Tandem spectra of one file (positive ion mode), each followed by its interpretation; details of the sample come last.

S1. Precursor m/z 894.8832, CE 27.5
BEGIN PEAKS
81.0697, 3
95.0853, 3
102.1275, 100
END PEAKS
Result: Ion formula probably C57H116NO5+. Estimated probability 0.53.

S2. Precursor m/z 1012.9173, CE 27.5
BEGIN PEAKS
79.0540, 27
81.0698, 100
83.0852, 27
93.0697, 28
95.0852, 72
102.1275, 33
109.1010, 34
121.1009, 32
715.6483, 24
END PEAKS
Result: Low-mass fragments fit 121.1009 C9H13+, 109.1010 C8H13+, 102.1275 C6H16N+, 95.0852 C7H11+, 93.0697 C7H9+, 83.0852 C6H11+, 81.0698 C6H9+, 79.0540 C6H7+.

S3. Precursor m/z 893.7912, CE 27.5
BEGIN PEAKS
69.0698, 53 (C5H9+)
71.0854, 54 (C5H11+)
74.0963, 100
81.0697, 69 (C6H9+)
83.0853, 48 (C6H11+)
95.0853, 82 (C7H11+)
578.5194, 49
592.5364, 60
594.5542, 64
620.5700, 56
END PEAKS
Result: The ion is C57H106NaO5+. Class: Glycerolipids. Another ion of the same compound would help confirm this. Estimated probability 0.97.

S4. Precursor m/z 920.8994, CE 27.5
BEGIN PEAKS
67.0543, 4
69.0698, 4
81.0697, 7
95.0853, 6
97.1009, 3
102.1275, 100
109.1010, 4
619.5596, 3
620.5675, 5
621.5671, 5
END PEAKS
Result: Low-mass fragments fit 102.1275 C6H16N+, 95.0853 C7H11+, 81.0697 C6H9+.

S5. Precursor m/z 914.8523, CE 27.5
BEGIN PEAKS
67.0542, 11 (C5H7+)
71.0855, 100 (C5H11+)
81.0697, 14 (C6H9+)
83.0854, 9 (C6H11+)
85.1010, 71 (C6H13+)
95.0854, 16 (C7H11+)
97.1009, 10 (C7H13+)
297.2565, 9 (C22H33+)
315.2671, 10 (C22H35O+)
565.5543, 50 (C37H73O3+)
END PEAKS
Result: Ion C59H112NO5+, likely [M+NH4]+ of C59H108O5; structure open. Class: Glycerolipids. Estimated probability 0.89.

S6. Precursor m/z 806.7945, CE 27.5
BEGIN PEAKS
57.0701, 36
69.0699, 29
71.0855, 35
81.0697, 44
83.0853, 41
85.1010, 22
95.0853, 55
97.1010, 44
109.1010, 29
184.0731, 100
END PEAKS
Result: Low-mass fragments fit 109.1010 C8H13+, 97.1010 C7H13+, 95.0853 C7H11+, 85.1010 C6H13+, 83.0853 C6H11+, 81.0697 C6H9+, 71.0855 C5H11+, 69.0699 C5H9+, 57.0701 C4H9+.

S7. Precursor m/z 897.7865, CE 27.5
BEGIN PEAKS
67.0543, 65 (C5H7+)
69.0698, 36 (C5H9+)
71.0854, 44 (C5H11+)
81.0697, 75 (C6H9+)
83.0854, 43 (C6H11+)
93.0696, 32 (C7H9+)
95.0853, 100 (C7H11+)
109.1011, 43 (C8H13+)
121.1009, 29 (C9H13+)
897.7777, 32 (C56H106NaO6+ precursor)
END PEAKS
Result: Ion formula probably C56H106NaO6+. Estimated probability 0.57.

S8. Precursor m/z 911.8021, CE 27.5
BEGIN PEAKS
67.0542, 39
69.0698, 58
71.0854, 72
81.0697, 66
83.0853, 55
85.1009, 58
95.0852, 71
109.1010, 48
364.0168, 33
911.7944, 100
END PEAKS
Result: Low-mass fragments fit 109.1010 C8H13+, 95.0852 C7H11+, 85.1009 C6H13+, 83.0853 C6H11+, 81.0697 C6H9+, 71.0854 C5H11+, 69.0698 C5H9+, 67.0542 C5H7+.

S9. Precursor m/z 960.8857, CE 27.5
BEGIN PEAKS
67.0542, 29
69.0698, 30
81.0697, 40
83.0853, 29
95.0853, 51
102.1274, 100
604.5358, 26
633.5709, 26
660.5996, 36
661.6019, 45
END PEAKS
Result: Ion formula probably C61H116NO6+. What was isolated is the M+2 isotope of that ion. Estimated probability 0.82.

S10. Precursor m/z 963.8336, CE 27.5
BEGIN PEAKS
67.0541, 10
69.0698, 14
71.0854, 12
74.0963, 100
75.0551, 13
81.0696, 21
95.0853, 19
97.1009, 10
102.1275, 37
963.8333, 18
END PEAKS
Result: The ion is C61H112NaO6+. Another ion of the same compound would help confirm this. Much of the strong signal is not assigned to this ion.

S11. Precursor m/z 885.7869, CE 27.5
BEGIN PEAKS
67.0540, 32 (C5H7+)
71.0856, 83 (C5H11+)
81.0697, 79 (C6H9+)
83.0853, 34 (C6H11+)
85.1010, 54 (C6H13+)
95.0852, 100 (C7H11+)
109.1008, 60 (C8H13+)
601.5150, 45 (C37H70NaO4+)
885.7898, 80 (C55H106NaO6+ precursor)
END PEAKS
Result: Ion C55H106NaO6+, likely [M+Na]+ of C55H106O6; structure open. Estimated probability 0.90.

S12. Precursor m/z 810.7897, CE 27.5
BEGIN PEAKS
57.0337, 34 (C3H5O+)
57.0701, 99 (C4H9+)
71.0854, 100 (C5H11+)
81.0697, 10 (C6H9+)
85.1010, 72 (C6H13+)
95.0853, 10 (C7H11+)
99.1166, 12 (C7H15+)
184.0731, 26
537.5231, 85 (C35H69O3+)
551.5004, 11
END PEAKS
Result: Ion C51H104NO5+, likely [M+NH4]+ of C51H100O5; structure open. Estimated probability 0.87.

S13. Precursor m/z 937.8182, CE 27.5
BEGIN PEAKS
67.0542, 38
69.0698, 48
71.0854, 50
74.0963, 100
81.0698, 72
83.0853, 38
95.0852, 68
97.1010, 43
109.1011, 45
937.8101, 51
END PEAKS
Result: Low-mass fragments fit 109.1011 C8H13+, 97.1010 C7H13+, 95.0852 C7H11+, 83.0853 C6H11+, 81.0698 C6H9+, 74.0963 C4H12N+, 71.0854 C5H11+, 69.0698 C5H9+, 67.0542 C5H7+.

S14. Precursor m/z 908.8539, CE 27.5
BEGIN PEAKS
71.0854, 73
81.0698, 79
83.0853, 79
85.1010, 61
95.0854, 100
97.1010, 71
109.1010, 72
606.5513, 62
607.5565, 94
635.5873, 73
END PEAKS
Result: The ion is C57H112NO6+. What was isolated is the M+2 isotope of that ion. Estimated probability 0.96.

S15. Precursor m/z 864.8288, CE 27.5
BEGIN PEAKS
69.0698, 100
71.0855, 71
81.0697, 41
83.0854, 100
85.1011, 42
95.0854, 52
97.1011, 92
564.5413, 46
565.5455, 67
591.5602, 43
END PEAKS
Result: Ion formula probably C55H108NO5+.

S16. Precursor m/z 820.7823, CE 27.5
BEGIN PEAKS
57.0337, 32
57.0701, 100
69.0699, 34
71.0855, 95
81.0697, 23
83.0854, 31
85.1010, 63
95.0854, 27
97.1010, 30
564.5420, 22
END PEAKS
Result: Low-mass fragments fit 97.1010 C7H13+, 95.0854 C7H11+, 85.1010 C6H13+, 83.0854 C6H11+, 81.0697 C6H9+, 71.0855 C5H11+, 69.0699 C5H9+, 57.0701 C4H9+, 57.0337 C3H5O+.

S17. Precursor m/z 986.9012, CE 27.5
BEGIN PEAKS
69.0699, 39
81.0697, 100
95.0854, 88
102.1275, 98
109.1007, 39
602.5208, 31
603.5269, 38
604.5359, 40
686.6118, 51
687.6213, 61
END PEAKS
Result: The ion is C63H118NO6+. Class: Glycerolipids. What was isolated is the M+2 isotope of that ion. Estimated probability 0.93.

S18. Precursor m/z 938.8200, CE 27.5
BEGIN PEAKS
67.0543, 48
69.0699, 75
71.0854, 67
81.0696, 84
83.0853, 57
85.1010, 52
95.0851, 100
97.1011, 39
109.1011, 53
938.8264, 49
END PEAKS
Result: Ion formula probably C59H110NaO6+.

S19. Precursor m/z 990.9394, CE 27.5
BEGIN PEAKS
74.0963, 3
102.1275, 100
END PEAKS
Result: Ion formula probably C63H124NO6+. Estimated probability 0.83.

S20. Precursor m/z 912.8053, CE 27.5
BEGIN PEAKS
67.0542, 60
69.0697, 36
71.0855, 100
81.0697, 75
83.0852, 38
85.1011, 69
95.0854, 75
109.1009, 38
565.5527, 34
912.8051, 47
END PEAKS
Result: Ion formula probably C57H108NaO6+.

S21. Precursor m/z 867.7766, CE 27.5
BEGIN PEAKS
69.0698, 64 (C5H9+)
71.0853, 88 (C5H11+)
81.0696, 75 (C6H9+)
83.0853, 87 (C6H11+)
85.1008, 59 (C6H13+)
95.0850, 83 (C7H11+)
97.1010, 60 (C7H13+)
566.5166, 72
580.5322, 58
594.5534, 100
END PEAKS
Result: The ion is C55H104NaO5+. Class: Glycerolipids. Another ion of the same compound would help confirm this. Estimated probability 0.98.

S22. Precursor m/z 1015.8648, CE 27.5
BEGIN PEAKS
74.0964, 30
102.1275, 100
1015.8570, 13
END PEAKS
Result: The ion is C65H116NaO6+. Another ion of the same compound would help confirm this. Much of the strong signal is not assigned to this ion.

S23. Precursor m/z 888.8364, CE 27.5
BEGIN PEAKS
69.0698, 84 (C5H9+)
71.0855, 43 (C5H11+)
81.0697, 28 (C6H9+)
83.0854, 68 (C6H11+)
85.1010, 31 (C6H13+)
95.0853, 36 (C7H11+)
97.1010, 65 (C7H13+)
111.1166, 25 (C8H15+)
563.5396, 23 (C37H71O3+)
589.5534, 100 (C39H73O3+)
END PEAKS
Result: Ion formula probably C57H110NO5+.

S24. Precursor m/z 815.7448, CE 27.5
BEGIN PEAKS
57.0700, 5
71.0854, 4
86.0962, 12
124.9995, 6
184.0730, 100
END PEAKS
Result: Low-mass fragments fit 86.0962 C5H12N+, 57.0700 C4H9+.

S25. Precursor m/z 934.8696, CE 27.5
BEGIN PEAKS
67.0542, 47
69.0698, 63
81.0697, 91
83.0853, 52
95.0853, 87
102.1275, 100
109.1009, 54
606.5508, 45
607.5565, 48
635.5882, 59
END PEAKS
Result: The ion is C59H114NO6+. What was isolated is the M+2 isotope of that ion. Estimated probability 0.96.

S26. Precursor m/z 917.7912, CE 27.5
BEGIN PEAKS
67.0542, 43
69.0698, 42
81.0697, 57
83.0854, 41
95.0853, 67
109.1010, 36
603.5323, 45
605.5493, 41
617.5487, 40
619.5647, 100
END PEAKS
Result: Low-mass fragments fit 109.1010 C8H13+, 95.0853 C7H11+, 83.0854 C6H11+, 81.0697 C6H9+, 69.0698 C5H9+, 67.0542 C5H7+.

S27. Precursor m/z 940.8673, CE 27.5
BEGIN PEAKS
67.0542, 16 (C5H7+)
69.0698, 26 (C5H9+)
71.0855, 100 (C5H11+)
81.0697, 23 (C6H9+)
83.0853, 27 (C6H11+)
85.1010, 72 (C6H13+)
95.0852, 26 (C7H11+)
97.1010, 26 (C7H13+)
315.2670, 15 (C22H35O+)
591.5696, 52 (C39H75O3+)
END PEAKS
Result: Ion formula probably C61H114NO5+.

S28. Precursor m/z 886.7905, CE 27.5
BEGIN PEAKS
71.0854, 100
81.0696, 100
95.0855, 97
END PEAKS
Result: Ion formula probably C55H106NaO6+.

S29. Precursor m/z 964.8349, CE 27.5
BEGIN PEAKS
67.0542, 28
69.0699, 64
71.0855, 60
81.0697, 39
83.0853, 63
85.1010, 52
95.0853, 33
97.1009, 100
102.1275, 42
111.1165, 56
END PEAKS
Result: Low-mass fragments fit 111.1165 C8H15+, 102.1275 C6H16N+, 97.1009 C7H13+, 95.0853 C7H11+, 85.1010 C6H13+, 83.0853 C6H11+, 81.0697 C6H9+, 71.0855 C5H11+, 69.0699 C5H9+, 67.0542 C5H7+.

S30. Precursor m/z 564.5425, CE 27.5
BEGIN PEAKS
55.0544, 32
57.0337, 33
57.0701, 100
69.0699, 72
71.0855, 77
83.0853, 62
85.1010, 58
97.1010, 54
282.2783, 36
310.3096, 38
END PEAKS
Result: Low-mass fragments fit 97.1010 C7H13+, 85.1010 C6H13+, 83.0853 C6H11+, 71.0855 C5H11+, 69.0699 C5H9+, 57.0701 C4H9+, 57.0337 C3H5O+, 55.0544 C4H7+.

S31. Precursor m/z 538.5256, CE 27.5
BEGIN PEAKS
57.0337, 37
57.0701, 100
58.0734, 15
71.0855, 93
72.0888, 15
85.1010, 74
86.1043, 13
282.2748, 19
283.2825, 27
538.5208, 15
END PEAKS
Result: Low-mass fragments fit 85.1010 C6H13+, 71.0855 C5H11+, 57.0701 C4H9+, 57.0337 C3H5O+.

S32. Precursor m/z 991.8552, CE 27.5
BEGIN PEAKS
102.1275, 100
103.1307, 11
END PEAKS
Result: Ion formula probably C63H114NaO6+. What was isolated is the M+2 isotope of that ion.

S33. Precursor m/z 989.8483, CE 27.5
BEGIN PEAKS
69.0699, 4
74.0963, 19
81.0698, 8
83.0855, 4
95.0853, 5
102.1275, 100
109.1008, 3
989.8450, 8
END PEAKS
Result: The ion is C63H114NaO6+. Much of the strong signal is not assigned to this ion.

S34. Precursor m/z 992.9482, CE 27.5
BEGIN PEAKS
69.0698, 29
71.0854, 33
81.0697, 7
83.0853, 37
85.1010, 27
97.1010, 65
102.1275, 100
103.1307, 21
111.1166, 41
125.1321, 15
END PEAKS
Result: Ion formula probably C63H124NO6+. What was isolated is the M+2 isotope of that ion. Estimated probability 0.64.
